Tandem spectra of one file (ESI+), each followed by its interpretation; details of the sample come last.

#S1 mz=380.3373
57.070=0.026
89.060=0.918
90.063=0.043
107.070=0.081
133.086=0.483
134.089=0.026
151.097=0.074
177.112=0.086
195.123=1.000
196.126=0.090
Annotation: [M+NH4]+ of C20H42O5; a weak lead is 3,6,9,12-Tetraoxatetracosan-1-ol, CCCCCCCCCCCCOCCOCCOCCOCCO or something close to it. Estimated probability 0.69. Eluted at 361 s.
Structure candidates for C20H42O5 [M+NH4]+, most likely first: 3,6,9,12-Tetraoxatetracosan-1-ol, CCCCCCCCCCCCOCCOCCOCCOCCO (69%) | 2-[2-[2-(2-dodecan-2-yloxyethoxy)ethoxy]ethoxy]ethanol, CCCCCCCCCCC(C)OCCOCCOCCOCCO (9%) | 2-[2-[2-(2-dodecan-3-yloxyethoxy)ethoxy]ethoxy]ethanol, CCCCCCCCCC(CC)OCCOCCOCCOCCO (6%) | other (16%)
Fragment ions: 107.070: C4H11O3+ | 151.097: C6H15O4+ | 195.123: C8H19O5+

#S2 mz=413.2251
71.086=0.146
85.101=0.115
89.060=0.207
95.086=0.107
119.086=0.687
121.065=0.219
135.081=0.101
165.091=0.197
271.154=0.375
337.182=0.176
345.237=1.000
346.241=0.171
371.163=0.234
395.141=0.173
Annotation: Fragments with one fitting formula: 165.091 C10H13O2+, 135.081 C9H11O+, 121.065 C8H9O+, 119.086 C9H11+, 95.086 C7H11+, 89.060 C4H9O2+, 85.101 C6H13+, 71.086 C5H11+. No formula scored well. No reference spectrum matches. Eluted at 357 s.

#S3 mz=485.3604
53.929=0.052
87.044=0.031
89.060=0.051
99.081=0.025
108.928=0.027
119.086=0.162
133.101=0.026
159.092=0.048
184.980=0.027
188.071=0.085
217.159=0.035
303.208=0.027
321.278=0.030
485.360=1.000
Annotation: Ion C29H50NaO4+, likely [M+Na]+ of C29H50O4; structure open. Likely class: Prenol lipids. This ion alone may not settle the call. Estimated probability 0.85. Eluted at 361 s.
Fragment ions: 87.044: C4H7O2+ | 99.081: C6H11O+ | 119.086: C9H11+ | 133.101: C10H13+ | 217.159: C15H21O+ | 321.278: C19H38NaO2+ | 485.360: C29H50NaO4+ (precursor)

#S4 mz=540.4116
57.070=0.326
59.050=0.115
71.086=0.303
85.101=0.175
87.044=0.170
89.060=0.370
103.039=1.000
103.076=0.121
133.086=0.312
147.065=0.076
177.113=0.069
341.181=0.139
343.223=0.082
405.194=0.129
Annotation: [M+NH4]+ of C27H54O9; a weak lead is CCCCCCCCCCCCCOCCOCCOCCOCCOCCOCCOCC(=O)O or something close to it. Likely class: Carboxylic acids and derivatives. Estimated probability 0.63. Eluted at 370 s.
Structure candidates for C27H54O9 [M+NH4]+, most likely first: CCCCCCCCCCCCCOCCOCCOCCOCCOCCOCCOCC(=O)O (63%) | other (37%)
Fragment ions: 57.070: C4H9+ | 59.050: C3H7O+ | 71.086: C5H11+ | 85.101: C6H13+ | 87.044: C4H7O2+ | 89.060: C4H9O2+ | 103.039: C4H7O3+ | 103.076: C5H11O2+ | 133.086: C6H13O3+ | 147.065: C6H11O4+ | 177.113: C8H17O4+ | 341.181: C14H29O9+

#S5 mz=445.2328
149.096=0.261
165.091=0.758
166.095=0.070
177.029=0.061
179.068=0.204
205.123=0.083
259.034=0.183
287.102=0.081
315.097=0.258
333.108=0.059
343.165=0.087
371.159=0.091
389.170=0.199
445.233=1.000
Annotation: [M+Na]+ of C20H39O7P; a weak lead is dibutyl 2-dibutoxyphosphorylbutanedioate, CCCCOC(=O)CC(C(=O)OCCCC)P(=O)(OCCCC)OCCCC or something close to it. Estimated probability 0.50. Eluted at 370 s.
Structure candidates for C20H39O7P [M+Na]+, most likely first: dibutyl 2-dibutoxyphosphorylbutanedioate, CCCCOC(=O)CC(C(=O)OCCCC)P(=O)(OCCCC)OCCCC (35%) | CC(C)COC(=O)CC(C(=O)OCC(C)C)P(=O)(OCC(C)C)OCC(C)C (in silico) (4%) | other (61%)
Fragment ions: 149.096: C10H13O+ | 165.091: C10H13O2+ | 177.029: C4H11NaO4P+ | 179.068: C8H12NaO3+ | 205.123: C13H17O2+ | 259.034: C8H13NaO6P+ | 287.102: C11H21NaO5P+ | 315.097: C12H21NaO6P+ | 333.108: C12H23NaO7P+ | 343.165: C15H29NaO5P+ | 371.159: C16H29NaO6P+ (loss of C4H10O) | 389.170: C16H31NaO7P+ (loss of C4H8) | 445.233: C20H39NaO7P+ (precursor)

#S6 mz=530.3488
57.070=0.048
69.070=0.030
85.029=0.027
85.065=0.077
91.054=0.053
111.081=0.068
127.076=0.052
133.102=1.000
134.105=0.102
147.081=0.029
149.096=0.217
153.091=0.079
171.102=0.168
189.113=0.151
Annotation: Ion C31H48NO6+, likely [M+NH4]+ of C31H44O6; structure open. Likely class: Benzene and substituted derivatives. Estimated probability 0.89. Eluted at 378 s.
Fragment ions: 57.070: C4H9+ | 85.065: C5H9O+ | 91.054: C7H7+ | 111.081: C7H11O+ | 127.076: C7H11O2+ | 133.102: C10H13+ | 149.096: C10H13O+ | 153.091: C9H13O2+ | 171.102: C9H15O3+ | 189.113: C9H17O4+

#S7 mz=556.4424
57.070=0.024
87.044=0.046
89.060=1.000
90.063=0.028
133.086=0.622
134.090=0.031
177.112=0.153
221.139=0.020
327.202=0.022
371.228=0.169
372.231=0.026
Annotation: Likely Octaethylene glycol monododecyl ether, CCCCCCCCCCCCOCCOCCOCCOCCOCCOCCOCCOCCO or a close isomer (C28H58O9, [M+NH4]+). Likely class: Organooxygen compounds. Estimated probability 0.74. Eluted at 355 s.
Structure candidates for C28H58O9 [M+NH4]+, most likely first: Octaethylene glycol monododecyl ether, CCCCCCCCCCCCOCCOCCOCCOCCOCCOCCOCCOCCO (74%) | other (26%)
Fragment ions: 87.044: C4H7O2+ | 89.060: C4H9O2+ | 133.086: C6H13O3+ | 177.112: C8H17O4+ | 371.228: C16H35O9+

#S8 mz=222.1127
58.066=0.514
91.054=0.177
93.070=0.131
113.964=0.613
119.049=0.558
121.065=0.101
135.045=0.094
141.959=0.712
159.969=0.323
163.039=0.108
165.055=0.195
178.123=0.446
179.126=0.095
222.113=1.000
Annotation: Ion formula probably C12H16NO3+. Estimated probability 0.85. Eluted at 363 s.
Fragment ions: 58.066: C3H8N+ | 91.054: C7H7+ | 93.070: C7H9+ | 119.049: C8H7O+ | 121.065: C8H9O+ | 135.045: C8H7O2+ (loss of C4H9NO) | 163.039: C9H7O3+ (loss of C3H9N) | 165.055: C9H9O3+ (loss of C3H7N) | 178.123: C11H16NO+ (loss of CO2) | 222.113: C12H16NO3+ (precursor)

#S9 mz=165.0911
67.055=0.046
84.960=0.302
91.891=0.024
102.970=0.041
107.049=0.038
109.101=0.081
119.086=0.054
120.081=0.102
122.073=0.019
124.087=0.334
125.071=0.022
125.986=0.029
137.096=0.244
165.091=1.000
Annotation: Mass differences fit CO to 137.096, CH2O2 to 119.086. Fragments with one fitting formula: 137.096 C9H13O+, 125.071 C6H9N2O+, 124.087 C6H10N3+, 120.081 C8H10N+, 119.086 C9H11+, 109.101 C8H13+, 107.049 C7H7O+, 67.055 C5H7+. No formula scored well. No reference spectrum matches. Eluted at 361 s.

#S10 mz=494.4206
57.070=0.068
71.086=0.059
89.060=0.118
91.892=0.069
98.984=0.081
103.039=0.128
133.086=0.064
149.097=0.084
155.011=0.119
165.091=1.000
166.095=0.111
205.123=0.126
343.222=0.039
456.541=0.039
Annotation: Ion C30H56NO4+, likely [M+NH4]+ of C30H52O4; structure open. Likely class: Prenol lipids. A better scan would help confirm this. Estimated probability 0.89. Eluted at 365 s.
Fragment ions: 57.070: C4H9+ | 71.086: C5H11+ | 103.039: C4H7O3+ | 149.097: C10H13O+ | 165.091: C10H13O2+ | 205.123: C13H17O2+

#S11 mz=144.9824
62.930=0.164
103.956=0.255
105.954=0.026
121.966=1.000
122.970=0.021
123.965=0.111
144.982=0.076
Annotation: Likely inorganic or metal-containing ion. Estimated probability 0.80. Eluted at 365 s.

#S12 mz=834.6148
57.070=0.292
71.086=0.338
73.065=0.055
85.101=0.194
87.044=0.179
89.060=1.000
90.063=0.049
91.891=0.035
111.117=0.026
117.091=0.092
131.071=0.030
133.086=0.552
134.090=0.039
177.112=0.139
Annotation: Ion C41H88NO15+, likely [M+NH4]+ of C41H84O15; structure open. Likely class: Organooxygen compounds. Estimated probability 0.83. Eluted at 360 s.
Structure candidates for C41H84O15 [M+NH4]+, most likely first: CCCCCCCCCCCCCOCCOCCOCCOCCOCCOCCOCCOCCOCCOCCOCCOCCOCCOCCO (28%) | CC(C)CCCCCCCCCCOCCOCCOCCOCCOCCOCCOCCOCCOCCOCCOCCOCCOCCOCCO (6%) | other (66%)
Fragment ions: 57.070: C4H9+ | 71.086: C5H11+ | 73.065: C4H9O+ | 85.101: C6H13+ | 87.044: C4H7O2+ | 89.060: C4H9O2+ | 117.091: C6H13O2+ | 133.086: C6H13O3+ | 177.112: C8H17O4+

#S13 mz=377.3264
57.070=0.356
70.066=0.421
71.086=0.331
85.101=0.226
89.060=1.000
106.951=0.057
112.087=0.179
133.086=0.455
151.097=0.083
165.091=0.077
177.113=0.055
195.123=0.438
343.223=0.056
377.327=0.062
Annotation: Fragments with one fitting formula: 151.097 C6H15O4+, 133.086 C6H13O3+, 112.087 C5H10N3+, 89.060 C4H9O2+, 85.101 C6H13+, 71.086 C5H11+, 70.066 C4H8N+, 57.070 C4H9+. No formula scored well. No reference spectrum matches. Eluted at 373 s.

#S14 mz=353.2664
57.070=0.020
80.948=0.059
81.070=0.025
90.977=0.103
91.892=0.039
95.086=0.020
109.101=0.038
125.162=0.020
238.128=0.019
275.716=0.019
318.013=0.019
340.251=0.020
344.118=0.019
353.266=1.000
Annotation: Fragments with one fitting formula: 109.101 C8H13+, 95.086 C7H11+, 81.070 C6H9+, 57.070 C4H9+. No formula scored well. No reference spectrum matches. Eluted at 355 s.

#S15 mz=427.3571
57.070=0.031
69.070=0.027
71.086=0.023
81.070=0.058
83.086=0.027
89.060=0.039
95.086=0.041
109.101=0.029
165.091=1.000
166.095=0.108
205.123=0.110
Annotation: Ion C29H47O2+, likely [M+H]+ of C29H46O2; structure open. Likely class: Prenol lipids. Estimated probability 0.71. Eluted at 360 s.
Structure candidates for C29H46O2 [M+H]+, most likely first: CC(C)=CCCC(C)=CCCC(C)CCCC1(C)CCc2c(C)c(O)c(C)c(C)c2O1 (46%) | CC(C)=CCCC(C)=CCCC(C)=CCCC(C)CCc1c(C)c(O)c(C)c(C)c1O (6%) | other (48%)
Fragment ions: 81.070: C6H9+ | 95.086: C7H11+ | 165.091: C10H13O2+ | 205.123: C13H17O2+

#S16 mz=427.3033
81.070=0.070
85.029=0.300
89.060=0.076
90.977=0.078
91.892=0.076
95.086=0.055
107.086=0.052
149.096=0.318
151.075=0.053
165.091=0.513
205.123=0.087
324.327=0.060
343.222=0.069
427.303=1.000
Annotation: Fragments with one fitting formula: 165.091 C10H13O2+, 149.096 C10H13O+, 107.086 C8H11+, 95.086 C7H11+, 89.060 C4H9O2+, 85.029 C4H5O2+, 81.070 C6H9+. No formula scored well. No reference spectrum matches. Eluted at 377 s.

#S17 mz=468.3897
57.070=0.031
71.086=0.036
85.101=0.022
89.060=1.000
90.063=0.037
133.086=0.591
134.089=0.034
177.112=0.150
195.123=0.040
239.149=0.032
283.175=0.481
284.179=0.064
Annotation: Ion C24H54NO7+, likely [M+NH4]+ of C24H50O7; structure open. Likely class: Organooxygen compounds. Estimated probability 0.84. Eluted at 359 s.
Structure candidates for C24H50O7 [M+NH4]+, most likely first: Hexaethylene glycol monododecyl ether, CCCCCCCCCCCCOCCOCCOCCOCCOCCOCCO (38%) | CCCCCCCCCCC(C)OCCOCCOCCOCCOCCOCCO (in silico) (5%) | other (57%)
Fragment ions: 195.123: C8H19O5+ | 283.175: C12H27O7+

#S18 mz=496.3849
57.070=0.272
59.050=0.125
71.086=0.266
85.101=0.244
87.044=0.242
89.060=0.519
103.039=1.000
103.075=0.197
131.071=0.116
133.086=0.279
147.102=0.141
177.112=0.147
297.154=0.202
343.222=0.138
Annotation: [M+NH4]+ of C25H50O8; a weak lead is CCCCCCCCCCCCCOCCOCCOCCOCCOCCOCC(=O)O or something close to it. Likely class: Carboxylic acids and derivatives. Estimated probability 0.57. Eluted at 371 s.
Structure candidates for C25H50O8 [M+NH4]+, most likely first: CCCCCCCCCCCCCOCCOCCOCCOCCOCCOCC(=O)O (57%) | other (43%)
Fragment ions: 57.070: C4H9+ | 59.050: C3H7O+ | 71.086: C5H11+ | 85.101: C6H13+ | 87.044: C4H7O2+ | 89.060: C4H9O2+ | 103.039: C4H7O3+ | 103.075: C5H11O2+ | 131.071: C6H11O3+ | 133.086: C6H13O3+ | 147.102: C7H15O3+ | 177.112: C8H17O4+ | 297.154: C12H25O8+

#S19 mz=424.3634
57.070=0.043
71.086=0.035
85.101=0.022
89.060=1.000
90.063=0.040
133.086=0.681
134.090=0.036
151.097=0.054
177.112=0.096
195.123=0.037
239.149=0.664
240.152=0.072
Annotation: Likely Laureth-5, CCCCCCCCCCCCOCCOCCOCCOCCOCCO or a close isomer (C22H46O6, [M+NH4]+). Likely class: Organooxygen compounds. Estimated probability 0.78. Eluted at 359 s.
Structure candidates for C22H46O6 [M+NH4]+, most likely first: Laureth-5, CCCCCCCCCCCCOCCOCCOCCOCCOCCO (49%) | CCCCCCCCCCC(C)OCCOCCOCCOCCOCCO (17%) | CCCCCCCCCC(CC)OCCOCCOCCOCCOCCO (9%) | CCCCCCCC(CCCC)OCCOCCOCCOCCOCCO (4%) | other (21%)
Fragment ions: 57.070: C4H9+ | 151.097: C6H15O4+ | 239.149: C10H23O6+

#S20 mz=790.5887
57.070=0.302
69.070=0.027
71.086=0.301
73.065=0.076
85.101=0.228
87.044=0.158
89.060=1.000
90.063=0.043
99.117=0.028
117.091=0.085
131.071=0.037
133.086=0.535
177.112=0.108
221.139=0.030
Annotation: Ion C39H84NO14+, likely [M+NH4]+ of C39H80O14; structure open. Likely class: Organooxygen compounds. Estimated probability 0.89. Eluted at 361 s.
Structure candidates for C39H80O14 [M+NH4]+, most likely first: CCCCCCCCCCCCCOCCOCCOCCOCCOCCOCCOCCOCCOCCOCCOCCOCCOCCO (26%) | CC(C)CCCCCCCCCCOCCOCCOCCOCCOCCOCCOCCOCCOCCOCCOCCOCCOCCO (5%) | other (69%)
Fragment ions: 57.070: C4H9+ | 71.086: C5H11+ | 73.065: C4H9O+ | 85.101: C6H13+ | 87.044: C4H7O2+ | 89.060: C4H9O2+ | 117.091: C6H13O2+ | 133.086: C6H13O3+ | 177.112: C8H17O4+

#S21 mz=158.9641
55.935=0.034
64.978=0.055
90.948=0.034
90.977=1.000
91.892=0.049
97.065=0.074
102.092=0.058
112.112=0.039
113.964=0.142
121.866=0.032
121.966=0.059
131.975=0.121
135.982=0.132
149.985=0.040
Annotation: Likely inorganic or metal-containing ion. Estimated probability 0.80. Eluted at 373 s.

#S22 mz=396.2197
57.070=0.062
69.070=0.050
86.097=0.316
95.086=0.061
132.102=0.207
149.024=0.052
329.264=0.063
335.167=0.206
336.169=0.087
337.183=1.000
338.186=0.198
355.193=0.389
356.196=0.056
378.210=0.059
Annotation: Fragments with one fitting formula: 132.102 C6H14NO2+, 95.086 C7H11+, 86.097 C5H12N+, 69.070 C5H9+, 57.070 C4H9+. No formula scored well. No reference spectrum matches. Eluted at 359 s.

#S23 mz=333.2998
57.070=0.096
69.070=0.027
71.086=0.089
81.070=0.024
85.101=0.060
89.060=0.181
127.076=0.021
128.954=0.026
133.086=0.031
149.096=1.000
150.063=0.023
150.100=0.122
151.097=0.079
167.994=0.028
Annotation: Ion C19H41O4+, likely [M+H]+ of C19H40O4; structure open. Eluted at 375 s.

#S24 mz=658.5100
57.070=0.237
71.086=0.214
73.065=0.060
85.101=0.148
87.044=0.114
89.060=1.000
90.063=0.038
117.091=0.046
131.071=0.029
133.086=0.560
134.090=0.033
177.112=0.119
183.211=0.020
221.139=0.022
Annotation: [M+NH4]+ of C33H68O11; a weak lead is C13-Alcohol-10-ethoxylate, CCCCCCCCCCCCCOCCOCCOCCOCCOCCOCCOCCOCCOCCOCCO or something close to it. Estimated probability 0.52. Eluted at 369 s.
Structure candidates for C33H68O11 [M+NH4]+, most likely first: C13-Alcohol-10-ethoxylate, CCCCCCCCCCCCCOCCOCCOCCOCCOCCOCCOCCOCCOCCOCCO (38%) | CC(C)CCCCCCCCCCOCCOCCOCCOCCOCCOCCOCCOCCOCCOCCO (4%) | other (58%)
Fragment ions: 57.070: C4H9+ | 71.086: C5H11+ | 73.065: C4H9O+ | 85.101: C6H13+ | 87.044: C4H7O2+ | 89.060: C4H9O2+ | 117.091: C6H13O2+ | 133.086: C6H13O3+ | 177.112: C8H17O4+

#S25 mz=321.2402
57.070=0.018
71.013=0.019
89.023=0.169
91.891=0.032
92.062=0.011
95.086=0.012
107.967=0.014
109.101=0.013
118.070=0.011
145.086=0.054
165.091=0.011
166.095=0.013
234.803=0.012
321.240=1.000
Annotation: Ion formula probably C18H34NaO3+. A better scan would help confirm this. Estimated probability 0.77. Eluted at 369 s.
Fragment ions: 57.070: C4H9+ | 71.013: C3H3O2+ | 89.023: C3H5O3+ | 95.086: C7H11+ | 109.101: C8H13+ | 145.086: C7H13O3+ | 321.240: C18H34NaO3+ (precursor)

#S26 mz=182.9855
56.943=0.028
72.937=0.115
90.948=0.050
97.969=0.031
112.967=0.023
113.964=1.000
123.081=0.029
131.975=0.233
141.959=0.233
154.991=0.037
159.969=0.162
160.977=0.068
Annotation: Likely inorganic or metal-containing ion. Estimated probability 0.80. Eluted at 363 s.

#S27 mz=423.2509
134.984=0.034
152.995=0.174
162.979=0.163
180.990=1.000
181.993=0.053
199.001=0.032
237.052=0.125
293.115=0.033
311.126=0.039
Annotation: [M+H]+ of C20H39O7P; best candidate, uncertain: dibutyl 2-dibutoxyphosphorylbutanedioate, CCCCOC(=O)CC(C(=O)OCCCC)P(=O)(OCCCC)OCCCC. Likely class: Organic phosphonic acids and derivatives. Estimated probability 0.63. Eluted at 370 s.
Structure candidates for C20H39O7P [M+H]+, most likely first: dibutyl 2-dibutoxyphosphorylbutanedioate, CCCCOC(=O)CC(C(=O)OCCCC)P(=O)(OCCCC)OCCCC (63%) | other (37%)
Fragment ions: 152.995: C3H6O5P+ | 162.979: C4H4O5P+ | 180.990: C4H6O6P+ | 237.052: C8H14O6P+

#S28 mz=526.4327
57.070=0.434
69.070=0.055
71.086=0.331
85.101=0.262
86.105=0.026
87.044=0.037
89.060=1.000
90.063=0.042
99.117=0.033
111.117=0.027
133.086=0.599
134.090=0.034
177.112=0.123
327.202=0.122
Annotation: [M+NH4]+ of C27H56O8; a weak lead is CCCCCCCCCCCCCOCCOCCOCCOCCOCCOCCOCCO or something close to it. Likely class: Organooxygen compounds. Estimated probability 0.69. Eluted at 363 s.
Structure candidates for C27H56O8 [M+NH4]+, most likely first: CCCCCCCCCCCCCOCCOCCOCCOCCOCCOCCOCCO (69%) | CC(C)CCCCCCCCCCOCCOCCOCCOCCOCCOCCOCCO (4%) | other (27%)
Fragment ions: 57.070: C4H9+ | 69.070: C5H9+ | 71.086: C5H11+ | 85.101: C6H13+ | 327.202: C14H31O8+

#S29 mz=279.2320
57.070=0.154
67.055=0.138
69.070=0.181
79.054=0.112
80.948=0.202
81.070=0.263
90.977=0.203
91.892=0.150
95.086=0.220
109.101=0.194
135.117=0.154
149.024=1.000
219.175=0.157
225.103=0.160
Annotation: Composition C18H31O2+; not identified further. Estimated probability 0.97. Eluted at 355 s.
Fragment ions: 57.070: C4H9+ | 67.055: C5H7+ | 69.070: C5H9+ | 79.054: C6H7+ | 81.070: C6H9+ | 95.086: C7H11+ | 109.101: C8H13+ | 135.117: C10H15+ | 219.175: C15H23O+ (loss of C3H8O)

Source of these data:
Sample origin: Homo sapiens
Acquired on: Q Exactive
Study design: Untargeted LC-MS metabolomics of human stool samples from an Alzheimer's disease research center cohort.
Run details: material: stool
Title: U19 Stanford ADRC Samples
MassIVE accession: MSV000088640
